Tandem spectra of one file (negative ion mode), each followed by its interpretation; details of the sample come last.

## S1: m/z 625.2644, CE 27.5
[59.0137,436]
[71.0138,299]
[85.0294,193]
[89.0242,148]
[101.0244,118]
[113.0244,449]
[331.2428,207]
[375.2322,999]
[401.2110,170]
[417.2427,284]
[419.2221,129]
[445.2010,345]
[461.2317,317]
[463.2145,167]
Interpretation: Mass differences fit C6H12O6 to 445.2010. Fragments with one fitting formula: 113.0244 C5H5O3-, 101.0244 C4H5O3-, 89.0242 C3H5O3-, 85.0294 C4H5O2-, 71.0138 C3H3O2-, 59.0137 C2H3O2-.

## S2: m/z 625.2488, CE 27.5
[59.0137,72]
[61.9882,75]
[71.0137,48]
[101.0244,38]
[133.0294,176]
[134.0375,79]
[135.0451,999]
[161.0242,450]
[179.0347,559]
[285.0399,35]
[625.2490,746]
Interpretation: Best ion formula, uncertain: C30H41O14-. Confidence 0.51.
Peaks:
59.0137 = C2H3O2-
71.0137 = C3H3O2-
133.0294 = C8H5O2-
135.0451 = C8H7O2-
161.0242 = C9H5O3-
179.0347 = C9H7O4-
625.2490 = C30H41O14- (precursor)

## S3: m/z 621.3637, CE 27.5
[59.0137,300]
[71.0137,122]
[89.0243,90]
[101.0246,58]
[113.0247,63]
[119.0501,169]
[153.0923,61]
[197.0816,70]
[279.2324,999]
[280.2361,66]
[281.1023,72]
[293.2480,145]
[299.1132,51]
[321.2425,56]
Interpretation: Best ion formula, uncertain: C34H53O10-.

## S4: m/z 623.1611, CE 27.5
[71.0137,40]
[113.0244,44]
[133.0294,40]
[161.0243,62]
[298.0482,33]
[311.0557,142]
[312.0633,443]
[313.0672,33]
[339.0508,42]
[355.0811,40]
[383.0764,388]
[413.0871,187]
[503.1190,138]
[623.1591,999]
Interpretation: Fragments with one fitting formula: 113.0244 C5H5O3-, 71.0137 C3H3O2-.

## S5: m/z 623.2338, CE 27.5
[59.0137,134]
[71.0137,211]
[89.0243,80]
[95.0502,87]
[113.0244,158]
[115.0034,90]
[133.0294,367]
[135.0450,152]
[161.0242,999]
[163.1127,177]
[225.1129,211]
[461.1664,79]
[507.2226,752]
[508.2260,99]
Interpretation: Best ion formula, uncertain: C30H39O14-. Confidence 0.59.
Peaks:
59.0137 = C2H3O2-
71.0137 = C3H3O2-
89.0243 = C3H5O3-
95.0502 = C6H7O-
113.0244 = C5H5O3-
115.0034 = C4H3O4-
133.0294 = C8H5O2-
135.0450 = C8H7O2-
161.0242 = C9H5O3-
163.1127 = C11H15O-
225.1129 = C12H17O4-
461.1664 = C20H29O12-

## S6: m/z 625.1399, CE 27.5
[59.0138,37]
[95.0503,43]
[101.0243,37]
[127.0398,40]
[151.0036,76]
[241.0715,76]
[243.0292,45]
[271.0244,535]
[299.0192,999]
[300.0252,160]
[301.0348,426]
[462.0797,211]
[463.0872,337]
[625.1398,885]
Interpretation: Composition C27H29O17-; not identified further.

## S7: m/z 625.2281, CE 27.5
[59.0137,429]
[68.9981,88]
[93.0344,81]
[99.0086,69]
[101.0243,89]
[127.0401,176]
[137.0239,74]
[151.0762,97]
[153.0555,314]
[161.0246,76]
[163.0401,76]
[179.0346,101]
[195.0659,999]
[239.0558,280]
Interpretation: Fragments with one fitting formula: 127.0401 C6H7O3-, 101.0243 C4H5O3-, 99.0086 C4H3O3-, 93.0344 C6H5O-, 59.0137 C2H3O2-.

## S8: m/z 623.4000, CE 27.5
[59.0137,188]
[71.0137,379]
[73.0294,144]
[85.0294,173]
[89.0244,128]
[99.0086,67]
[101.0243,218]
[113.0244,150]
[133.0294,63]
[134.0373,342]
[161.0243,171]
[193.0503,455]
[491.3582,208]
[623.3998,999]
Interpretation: Mass differences fit C5H8O4 to 491.3582. Fragments with one fitting formula: 113.0244 C5H5O3-, 101.0243 C4H5O3-, 99.0086 C4H3O3-, 89.0244 C3H5O3-, 85.0294 C4H5O2-, 73.0294 C3H5O2-, 71.0137 C3H3O2-, 59.0137 C2H3O2-.

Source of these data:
Species named by the depositors: Osmanthus fragrans
Mass spectrometer: Q Exactive
Data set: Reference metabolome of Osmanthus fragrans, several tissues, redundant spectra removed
